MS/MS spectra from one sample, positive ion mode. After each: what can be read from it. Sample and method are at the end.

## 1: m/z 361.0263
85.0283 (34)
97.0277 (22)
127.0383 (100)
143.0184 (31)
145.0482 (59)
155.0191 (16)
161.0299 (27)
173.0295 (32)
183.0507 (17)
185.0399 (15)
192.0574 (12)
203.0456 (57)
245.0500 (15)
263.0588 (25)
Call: Fragments with one fitting formula: 85.0283 C4H5O2+. Candidate ion formulas, none certain: C11H13N4O6S2+ (score 0.22, explains 96%). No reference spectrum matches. Retention time: 0.2 min.

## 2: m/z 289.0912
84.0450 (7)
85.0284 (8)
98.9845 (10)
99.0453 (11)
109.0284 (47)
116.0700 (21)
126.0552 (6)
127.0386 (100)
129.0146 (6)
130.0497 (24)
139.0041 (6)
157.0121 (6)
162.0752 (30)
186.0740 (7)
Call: Neutral losses: C6H10O5 to 127.0386, C6H12O6 to 109.0284. Fragments with one fitting formula: 130.0497 C5H8NO3+, 116.0700 C5H10NO2+, 99.0453 C5H7O2+, 85.0284 C4H5O2+, 84.0450 C4H6NO+. No confident formula. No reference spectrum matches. Retention time: 0.3 min.

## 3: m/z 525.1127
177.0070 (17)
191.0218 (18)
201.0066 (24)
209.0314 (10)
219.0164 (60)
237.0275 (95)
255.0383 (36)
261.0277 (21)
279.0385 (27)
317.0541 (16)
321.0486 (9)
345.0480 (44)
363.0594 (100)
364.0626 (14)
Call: Neutral losses: C6H10O5 to 363.0594, C6H12O6 to 345.0480, C12H20O10 to 201.0066. No confident formula. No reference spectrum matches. Retention time: 0.7 min.

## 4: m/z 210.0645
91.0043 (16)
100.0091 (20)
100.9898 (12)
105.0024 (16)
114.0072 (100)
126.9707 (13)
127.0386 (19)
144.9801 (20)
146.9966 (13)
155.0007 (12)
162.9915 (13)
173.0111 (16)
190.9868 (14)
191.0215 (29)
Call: Reads as metal adduct ion. Retention time: 3.5 min.

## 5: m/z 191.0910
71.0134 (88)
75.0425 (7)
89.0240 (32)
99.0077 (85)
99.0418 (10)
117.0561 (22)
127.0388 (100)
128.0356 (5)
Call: [M+H]+ of C8H14O5, probably CCOC(=O)CC(O)C(=O)OCC. Class: Hydroxy acids and derivatives. Retention time: 3.5 min.
Chance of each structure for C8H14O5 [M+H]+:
CCOC(=O)CC(O)C(=O)OCC: 82%
other: 18%
Annotated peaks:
71.0134 C3H3O2+
75.0425 C3H7O2+
89.0240 C3H5O3+
99.0077 C4H3O3+ (C4H12O2 lost)
127.0388 C6H7O3+ (C2H8O2 lost)

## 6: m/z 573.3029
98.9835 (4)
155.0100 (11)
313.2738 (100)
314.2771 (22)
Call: Probably LPI 16:0, C25H49O12P, as [M+H]+. Retention time: 6.8 min.
Annotated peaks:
98.9835 H4O4P+
155.0100 C3H8O5P+
313.2738 C19H37O3+

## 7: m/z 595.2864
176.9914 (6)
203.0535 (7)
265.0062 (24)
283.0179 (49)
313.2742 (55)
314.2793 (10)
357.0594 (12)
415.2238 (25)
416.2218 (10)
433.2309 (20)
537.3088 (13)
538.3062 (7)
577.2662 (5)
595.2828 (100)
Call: Probably LPI 16:0, C25H49O12P, as [M+Na]+. Retention time: 6.8 min.
Annotated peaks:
176.9914 C3H7NaO5P+
283.0179 C6H13NaO9P+
313.2742 C19H37O3+
357.0594 C11H18O11P+
415.2238 C19H37NaO6P+
433.2309 C19H39NaO7P+
595.2828 C25H49NaO12P+ (precursor)

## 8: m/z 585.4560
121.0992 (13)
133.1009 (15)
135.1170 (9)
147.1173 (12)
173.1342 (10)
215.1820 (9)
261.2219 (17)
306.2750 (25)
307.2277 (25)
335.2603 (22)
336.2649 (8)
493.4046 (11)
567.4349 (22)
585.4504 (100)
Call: The ion is C37H61O5+. Retention time: 9.2 min.
Annotated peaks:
133.1009 C10H13+
135.1170 C10H15+
147.1173 C11H15+
261.2219 C18H29O+
307.2277 C19H31O3+
335.2603 C21H35O3+
493.4046 C34H53O2+ (C3H8O3 lost)
567.4349 C37H59O4+ (H2O lost)
585.4504 C37H61O5+ (precursor)

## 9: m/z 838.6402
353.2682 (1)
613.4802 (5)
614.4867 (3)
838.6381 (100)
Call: The ion is C46H89NNaO10+. This ion alone may not settle the call. Retention time: 11.3 min.

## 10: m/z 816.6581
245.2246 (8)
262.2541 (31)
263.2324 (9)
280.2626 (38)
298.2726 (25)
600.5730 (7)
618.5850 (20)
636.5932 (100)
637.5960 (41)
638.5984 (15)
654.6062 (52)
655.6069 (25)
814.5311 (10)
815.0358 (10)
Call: A weak lead: HexCer 40:1;O4, C46H89NO10, [M+H]+. Retention time: 11.3 min.
Annotated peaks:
245.2246 C18H29+
262.2541 C18H32N+
280.2626 C18H34NO+
298.2726 C18H36NO2+
618.5850 C40H76NO3+
636.5932 C40H78NO4+
654.6062 C40H80NO5+

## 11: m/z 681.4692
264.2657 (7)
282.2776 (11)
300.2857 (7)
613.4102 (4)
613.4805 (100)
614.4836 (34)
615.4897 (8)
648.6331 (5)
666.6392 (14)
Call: Ion formula probably C42H66O5P+. This ion alone may not settle the call. Retention time: 11.5 min.

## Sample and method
Source given for the study: food metagenome
MS platform: maXis
Preparation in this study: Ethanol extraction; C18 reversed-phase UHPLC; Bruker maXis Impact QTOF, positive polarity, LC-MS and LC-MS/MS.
Run details: extract: ethanol; material: food; method: C18 RP-UHPLC, maXis Impact, positive mode; food: Copohazu_pulp; setting: Amazon food
Dataset: UrbanizationGradient Foods
MassIVE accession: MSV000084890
